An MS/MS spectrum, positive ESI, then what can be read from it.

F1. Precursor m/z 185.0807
81.070 ... 24 = C6H9+
85.065 ... 28 = C5H9O+
97.065 ... 24 = C6H9O+ (C3H4O3 lost)
109.065 ... 35 = C7H9O+ (C2H4O3 lost)
111.081 ... 24 = C7H11O+ (C2H2O3 lost)
121.065 ... 35 = C8H9O+ (CH2O2 + H2O lost)
123.081 ... 22
123.946 ... 23
125.060 ... 65 = C7H9O2+ (C2H4O2 lost)
128.107 ... 100
153.055 ... 33 = C8H9O3+ (CH4O lost)
163.940 ... 36
181.951 ... 29
185.081 ... 29 = precursor
Ion C9H13O4+, likely [M+H]+ of C9H12O4; structure open. Retention 69 s.

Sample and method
Listed for the study as a whole: Homo sapiens, environmental samples
Mass spectrometer: Orbitrap (Q-Exactive)
Preparation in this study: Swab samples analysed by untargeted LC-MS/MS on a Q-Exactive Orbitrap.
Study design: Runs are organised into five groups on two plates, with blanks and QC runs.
Run details: material: swab
Accession: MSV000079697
